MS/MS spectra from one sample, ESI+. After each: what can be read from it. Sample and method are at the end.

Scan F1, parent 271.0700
154.0653 79 C11H8N+
166.0652 168 C12H8N+
181.0762 679 C12H9N2+ (loss of C2H2O4)
182.0602 118 C12H8NO+ (loss of C2H3NO3)
182.0838 60
183.0919 280 C12H11N2+ (loss of C2O4)
199.0867 62 C12H11N2O+ (loss of C2O3)
209.0712 999 C13H9N2O+ (loss of CH2O3)
210.0552 45 C13H8NO2+ (loss of CH3NO2)
225.0665 133 C13H9N2O2+ (loss of CH2O2)
227.0818 390 C13H11N2O2+ (loss of CO2)
235.0504 69
242.0688 70
253.0609 543 C14H9N2O3+ (loss of H2O)
271.0714 547 precursor
-> Likely formula C14H10N2O4 ([M+H]+, ion C14H11N2O4+). (p = 0.88). Observed at 112 s.
Structure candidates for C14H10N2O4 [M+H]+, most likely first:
- 5,10-dihydrophenazine-2,7-dicarboxylic acid, O=C(O)c1ccc2c(c1)Nc1ccc(C(=O)O)cc1N2, p=18%
- 5,5a-dihydrophenazine-1,6-dicarboxylic acid, O=C(O)C1=CC=CC2=Nc3c(cccc3C(=O)O)NC12, p=12%
- 10H-phenazine-1,5-dicarboxylic acid, O=C(O)c1cccc2c1Nc1ccccc1N2C(=O)O, p=6%
- 1,10-phenanthroline-1,10-dicarboxylic acid, O=C(O)N1C=CC=c2ccc3c(c21)N(C(=O)O)C=CC=3, p=3%
- other, p=61%

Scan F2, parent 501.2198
84.0446 880 C4H6NO+
86.0966 331 C5H12N+
102.0550 999 C4H8NO2+
129.0659 73 C5H9N2O2+
130.0500 440 C5H8NO3+
141.0659 61 C6H9N2O2+
148.0605 552 C5H10NO4+
195.0766 65 C9H11N2O3+
197.1286 772 C10H17N2O2+
213.0872 75 C9H13N2O4+
225.1237 307 C11H17N2O3+
241.0821 456 C10H13N2O5+
259.0926 644 C10H15N2O6+
277.1029 64 C10H17N2O7+
326.1713 56 C15H24N3O5+
354.1662 92 C16H24N3O6+
-> Likely formula C21H32N4O10 ([M+H]+, ion C21H33N4O10+). (p = 0.88). Observed at 112 s.
Structure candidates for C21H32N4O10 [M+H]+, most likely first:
- CC(C)CC(NC(=O)C1CCC(=O)N1)C(=O)NC(CCC(=O)O)C(=O)NC(CCC(=O)O)C(=O)O (in silico), p=13%
- CCC(C)C(NC(=O)C1CCC(=O)N1)C(=O)NC(CCC(=O)O)C(=O)NC(CCC(=O)O)C(=O)O (in silico), p=5%
- other, p=82%

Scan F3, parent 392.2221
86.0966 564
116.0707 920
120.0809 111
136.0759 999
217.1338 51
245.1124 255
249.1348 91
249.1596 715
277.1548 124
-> Fragments with one fitting formula: 136.0759 C8H10NO+, 120.0809 C8H10N+, 116.0707 C5H10NO2+, 86.0966 C5H12N+. Tentative formulas, best first: C17H34N3O5S+ (86% of fragment height). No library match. Observed at 112 s.

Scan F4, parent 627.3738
86.0966 603 C5H12N+
110.0714 136 C5H8N3+
169.1338 397 C9H17N2O+
171.1127 118 C8H15N2O2+
173.1287 122 C8H17N2O2+
183.1493 619 C10H19N2O+
197.1286 497 C10H17N2O2+
199.1080 201 C9H15N2O3+
211.1442 456 C11H19N2O2+
215.1397 153 C10H19N2O3+
217.1186 999 C9H17N2O4+
229.1547 144 C11H21N2O3+
268.1651 96 C13H22N3O3+
292.2019 187 C16H26N3O2+
294.1811 257 C15H24N3O3+
310.2121 140 C16H28N3O3+
312.1915 419 C15H26N3O4+
318.1666 315 C13H24N3O6+
383.2665 122 C19H35N4O4+
393.2508 215 C20H33N4O4+
411.2605 613
627.3732 503 precursor
-> [M+H]+ of C29H50N6O9; a weak lead is CCC(C)C(NC(=O)C1CCCN1C(=O)C(N)C(C)C)C(=O)NC(C(=O)N1CCCC1C(=O)NC(C(=O)O)C(C)O)C(C)O or something close to it. Likely class: Polypeptides. (p = 0.52). Observed at 113 s.
Structure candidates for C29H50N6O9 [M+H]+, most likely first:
- CCC(C)C(NC(=O)C1CCCN1C(=O)C(N)C(C)C)C(=O)NC(C(=O)N1CCCC1C(=O)NC(C(=O)O)C(C)O)C(C)O, p=26%
- CC(C)CC(NC(=O)C1CCCN1C(=O)C(N)C(C)C)C(=O)NC(C(=O)N1CCCC1C(=O)NC(C(=O)O)C(C)O)C(C)O (in silico), p=6%
- other, p=68%

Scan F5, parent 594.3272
86.0966 209 C5H12N+
110.0713 90 C5H8N3+
116.0706 180 C5H10NO2+
120.0808 129 C8H10N+
127.0866 170 C6H11N2O+
133.0612 47 C4H9N2O3+
155.0816 976 C7H11N2O2+
183.1493 999 C10H19N2O+
201.1238 45 C9H17N2O3+
211.1451 47 C11H19N2O2+
213.0871 80 C9H13N2O4+
230.1138 580 C9H16N3O4+
240.1706 173 C12H22N3O2+
252.1343 347 C12H18N3O3+
263.1395 132 C14H19N2O3+
332.1083 92 C12H18N3O8+
337.2234 891
365.2186 523
434.2782 46
462.2719 45 C23H36N5O5+
577.2994 85 C27H41N6O8+ (loss of NH3)
594.3268 433 precursor
-> Ion formula probably C27H44N7O8+. A better scan would help confirm this. (p = 0.67). Observed at 114 s.
Structure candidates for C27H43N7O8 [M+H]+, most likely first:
- CCC(C)C(NC(=O)C1CCCN1C(=O)CNC(=O)C1CCCN1)C(=O)N1CCCC1C(=O)NC(CC(N)=O)C(=O)O, p=42%
- other, p=58%

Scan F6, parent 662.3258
86.0966 154 C5H12N+
110.0714 757 C5H8N3+
129.1023 192 C6H13N2O+
138.1280 140 C9H16N+
155.0928 115 C6H11N4O+
162.1026 345 C9H12N3+
176.0820 194 C9H10N3O+
181.0971 121 C9H13N2O2+
190.0974 176 C10H12N3O+
209.0922 416 C10H13N2O3+
221.1036 138 C10H13N4O2+
222.0879 143 C10H12N3O3+
249.0987 256 C11H13N4O3+
266.1249 159 C11H16N5O3+
267.1091 152
336.1661 144
346.1506 138
364.1614 162
634.3317 378 C28H44N9O8+ (loss of CO)
644.3138 135 C29H42N9O8+ (loss of H2O)
645.3006 177 C29H41N8O9+ (loss of NH3)
662.3259 999 precursor
-> Likely formula C29H43N9O9 ([M+H]+, ion C29H44N9O9+). (p = 0.83). Observed at 114 s.

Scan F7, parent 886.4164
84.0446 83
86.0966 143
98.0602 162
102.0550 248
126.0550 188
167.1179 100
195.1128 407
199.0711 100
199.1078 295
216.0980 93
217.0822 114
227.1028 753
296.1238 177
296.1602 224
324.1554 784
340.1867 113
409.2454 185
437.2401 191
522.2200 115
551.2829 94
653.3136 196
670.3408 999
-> Fragments with one fitting formula: 167.1179 C9H15N2O+, 126.0550 C6H8NO2+, 102.0550 C4H8NO2+, 98.0602 C5H8NO+, 86.0966 C5H12N+, 84.0446 C4H6NO+. No formula scored well. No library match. Observed at 115 s.

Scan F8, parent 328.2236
84.0445 134 C4H6NO+
86.0965 152 C5H12N+
116.0706 217 C5H10NO2+
118.0863 887 C5H12NO2+
138.0913 56 C8H12NO+
155.1180 55 C8H15N2O+
169.1336 141 C9H17N2O+
183.1129 746 C9H15N2O2+
185.1649 123 C10H21N2O+
197.1284 122 C10H17N2O2+
211.1080 66 C10H15N2O3+
213.1599 40 C11H21N2O2+
215.1393 158 C10H19N2O3+
229.1548 999 C11H21N2O3+ (loss of C5H9NO)
328.2231 157 precursor
-> [M+H]+ of C16H29N3O4; a weak lead is Ile-Pro-Val, CCC(C)C(N)C(=O)N1CCCC1C(=O)NC(C(=O)O)C(C)C or something close to it. (p = 0.52). Observed at 115 s.
Structure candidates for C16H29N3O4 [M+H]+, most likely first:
- CCC(C)C(NC(=O)C1CCCN1C(=O)C(N)C(C)C)C(=O)O, p=29%
- Diprotin B, CC(C)CC(NC(=O)C1CCCN1C(=O)C(N)C(C)C)C(=O)O, p=26%
- Ile-Pro-Val, CCC(C)C(N)C(=O)N1CCCC1C(=O)NC(C(=O)O)C(C)C, p=5%
- other, p=40%

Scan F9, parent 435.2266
86.0966 151 C5H12N+
124.1121 108 C8H14N+
130.0322 76 C5H8NOS+
136.0760 49 C8H10NO+
141.1023 114 C7H13N2O+
148.0429 52 C5H10NO2S+
152.1069 70 C9H14NO+
169.1337 570 C9H17N2O+
187.1079 63 C8H15N2O3+
197.0925 55 C9H13N2O3+
197.1288 73 C10H17N2O2+
225.1715 46 C11H21N4O+
233.1321 999
254.1499 49 C12H20N3O3+
261.1267 378 C11H21N2O3S+
280.1652 65 C14H22N3O3+
298.1759 287 C14H24N3O4+
318.1481 106 C13H24N3O4S+
371.2294 58 C17H31N4O5+ (loss of CH4OS)
435.2245 72 precursor
-> Likely formula C18H34N4O6S ([M+H]+, ion C18H35N4O6S+). (p = 0.72). Observed at 116 s.

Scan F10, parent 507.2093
84.0445 77 C4H6NO+
86.0966 357 C5H12N+
104.0529 999 C4H10NS+
116.0706 845 C5H10NO2+
120.0808 535 C8H10N+
132.1020 262 C6H14NO2+
136.0757 79 C8H10NO+
140.0705 72 C7H10NO2+
170.0637 147 C8H12NOS+
188.0741 588 C8H14NO2S+
201.1233 266 C9H17N2O3+
203.1026 81 C8H15N2O4+
227.0665 82 C9H11N2O5+
229.1193 72 C10H17N2O4+
233.0956 668
245.0769 102 C9H13N2O6+
247.1289 384 C10H19N2O5+
261.0903 543
263.1391 669 C14H19N2O3+
264.1427 86
265.1448 80
376.1183 265 C14H22N3O7S+
-> Ion formula probably C20H35N4O9S+. (p = 0.51). Observed at 117 s.

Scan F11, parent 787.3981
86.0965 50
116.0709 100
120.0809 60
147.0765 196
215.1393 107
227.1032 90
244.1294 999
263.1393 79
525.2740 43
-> Fragments with one fitting formula: 147.0765 C5H11N2O3+, 120.0809 C8H10N+, 116.0709 C5H10NO2+. No formula scored well. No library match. Observed at 117 s.

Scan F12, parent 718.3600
84.0445 65 C4H6NO+
86.0965 191 C5H12N+
102.0550 98 C4H8NO2+
116.0706 999 C5H10NO2+
117.0740 158
120.0808 538 C8H10N+
121.0843 125
171.1128 139 C8H15N2O2+
181.0972 440 C9H13N2O2+
183.1129 90 C9H15N2O2+
187.1439 60 C9H19N2O2+
199.1078 191 C9H15N2O3+
201.0872 82 C8H13N2O4+
215.1392 202 C10H19N2O3+
229.1186 174 C10H17N2O4+
243.1332 82 C11H19N2O4+
263.1389 689 C14H19N2O3+
264.1425 490 C7H18N7O4+
294.1802 94
369.1759 60
482.2627 94
530.2806 167
-> Likely formula C30H51N7O13 ([M+H]+, ion C30H52N7O13+). A better scan would help confirm this. (p = 0.72). Observed at 117 s.

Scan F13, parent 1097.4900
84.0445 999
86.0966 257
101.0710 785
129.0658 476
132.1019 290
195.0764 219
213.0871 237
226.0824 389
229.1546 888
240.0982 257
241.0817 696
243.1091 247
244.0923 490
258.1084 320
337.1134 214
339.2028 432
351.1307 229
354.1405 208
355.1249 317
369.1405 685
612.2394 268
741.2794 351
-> Fragments with one fitting formula: 132.1019 C6H14NO2+, 129.0658 C5H9N2O2+, 101.0710 C4H9N2O+, 86.0966 C5H12N+, 84.0445 C4H6NO+. No formula scored well. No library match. Observed at 118 s.

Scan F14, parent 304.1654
116.0706 82 C5H10NO2+
130.0652 192 C9H8N+
132.0808 316 C9H10N+
144.0809 436 C10H10N+
159.0919 999 C10H11N2+
170.0601 252 C11H8NO+
188.0707 239 C11H10NO2+
205.0974 130 C11H13N2O2+ (loss of C5H9NO)
259.1440 83 C15H19N2O2+ (loss of CH3NO)
287.1389 598 C16H19N2O3+ (loss of NH3)
304.1659 66 precursor
-> Likely tryptophylvaline, CC(C)C(NC(=O)C(N)Cc1c[nH]c2ccccc12)C(=O)O or a close isomer (C16H21N3O3, [M+H]+). Likely class: Carboxylic acids and derivatives. (p = 0.74). Observed at 118 s.
Structure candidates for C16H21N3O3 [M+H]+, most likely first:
- tryptophylvaline, CC(C)C(NC(=O)C(N)Cc1c[nH]c2ccccc12)C(=O)O, p=74%
- other, p=26%

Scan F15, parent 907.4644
86.0966 86 C5H12N+
110.0713 999 C5H8N3+
115.0867 128 C5H11N2O+
155.0927 390 C6H11N4O+
186.0874 81 C7H12N3O3+
198.1239 59 C9H16N3O2+
221.1038 91 C10H13N4O2+
226.1188 252 C10H16N3O3+
248.1141 119
249.0981 298
266.1246 395
287.1251 80
288.1090 221
299.1703 69
305.1355 240
323.1463 211
355.1614 78
373.2003 58 C22H29O5+
408.2355 157
436.2304 261
472.2402 113
907.4625 271 precursor
-> Ion formula probably C39H63N12O13+. (p = 0.81). Observed at 118 s.

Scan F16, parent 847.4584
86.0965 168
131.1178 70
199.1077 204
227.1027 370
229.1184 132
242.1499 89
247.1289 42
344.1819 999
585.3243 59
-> Fragments with one fitting formula: 131.1178 C6H15N2O+, 86.0965 C5H12N+. No formula scored well. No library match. Observed at 119 s.

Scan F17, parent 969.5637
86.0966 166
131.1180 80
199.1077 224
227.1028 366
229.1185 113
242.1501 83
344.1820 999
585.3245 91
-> Fragments with one fitting formula: 131.1180 C6H15N2O+, 86.0966 C5H12N+. No formula scored well. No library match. Observed at 119 s.

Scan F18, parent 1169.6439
86.0966 146 C5H12N+
131.1179 72 C6H15N2O+
199.1077 235 C9H15N2O3+
227.1028 370 C10H15N2O4+
229.1184 114 C10H17N2O4+
242.1499 82 C11H20N3O3+
344.1819 999
585.3245 114
-> Ion formula probably C52H89N12O18+. (p = 0.51). Observed at 119 s.

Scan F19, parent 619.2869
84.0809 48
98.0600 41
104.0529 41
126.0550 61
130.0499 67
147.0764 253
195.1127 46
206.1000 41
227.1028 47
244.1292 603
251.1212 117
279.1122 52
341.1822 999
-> Fragments with one fitting formula: 147.0764 C5H11N2O3+, 130.0499 C5H8NO3+, 126.0550 C6H8NO2+. No formula scored well. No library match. Observed at 120 s.

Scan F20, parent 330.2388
86.0965 999 C5H12N+
118.0863 43 C5H12NO2+
128.1070 106 C7H14NO+
136.0757 431 C8H10NO+
137.0792 316
185.1649 858 C10H21N2O+
213.1598 347 C11H21N2O2+
217.1546 45 C10H21N2O3+
231.1707 94 C11H23N2O3+ (loss of C5H9NO)
-> [M+H]+ of C16H31N3O4; a weak lead is Ile-Val-Val, CCC(C)C(N)C(=O)NC(C(=O)NC(C(=O)O)C(C)C)C(C)C or something close to it. (p = 0.52). Observed at 120 s.
Structure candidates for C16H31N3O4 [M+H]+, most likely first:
- Ile-Val-Val, CCC(C)C(N)C(=O)NC(C(=O)NC(C(=O)O)C(C)C)C(C)C, p=17%
- Leu-Val-Val, CC(C)CC(N)C(=O)NC(C(=O)NC(C(=O)O)C(C)C)C(C)C, p=9%
- Val-Leu-Val, CC(C)CC(NC(=O)C(N)C(C)C)C(=O)NC(C(=O)O)C(C)C, p=3%
- other, p=71%

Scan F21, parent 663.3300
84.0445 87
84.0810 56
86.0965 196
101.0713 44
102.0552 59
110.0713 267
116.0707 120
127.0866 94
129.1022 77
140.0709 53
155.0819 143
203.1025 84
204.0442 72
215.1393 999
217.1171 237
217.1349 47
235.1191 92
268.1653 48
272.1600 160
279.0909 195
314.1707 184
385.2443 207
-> Fragments with one fitting formula: 155.0819 C7H11N2O2+, 140.0709 C7H10NO2+, 129.1022 C6H13N2O+, 127.0866 C6H11N2O+, 116.0707 C5H10NO2+, 110.0713 C5H8N3+, 102.0552 C4H8NO2+, 86.0965 C5H12N+, 84.0810 C5H10N+, 84.0445 C4H6NO+. No formula scored well. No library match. Observed at 120 s.

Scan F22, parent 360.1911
86.0965 62 C5H12N+
116.0706 353 C5H10NO2+
120.0808 215 C8H10N+
169.0760 96 C11H9N2+
197.0710 47 C12H9N2O+
215.0818 55 C12H11N2O2+
217.1338 999 C13H17N2O+
245.1284 381 C14H17N2O2+
263.1389 323 C14H19N2O3+ (loss of C5H7NO)
360.1917 130 precursor
-> Likely Pro-Phe-Pro, O=C(NC(Cc1ccccc1)C(=O)N1CCCC1C(=O)O)C1CCCN1 or a close isomer (C19H25N3O4, [M+H]+). Likely class: Polypeptides. (p = 0.73). Observed at 120 s.
Structure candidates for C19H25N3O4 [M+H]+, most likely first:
- Pro-Phe-Pro, O=C(NC(Cc1ccccc1)C(=O)N1CCCC1C(=O)O)C1CCCN1, p=73%
- Phe-Pro-Pro, NC(Cc1ccccc1)C(=O)N1CCCC1C(=O)N1CCCC1C(=O)O, p=8%
- other, p=19%

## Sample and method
Sample origin: Bacillus cereus
Acquired on: Q Exactive
Preparation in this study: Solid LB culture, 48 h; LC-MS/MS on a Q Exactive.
Medium: LB agar
Time: 48 h
Strain: AH187
Project: Baccereus
Keywords: Bacillus cereus mutants
Accession: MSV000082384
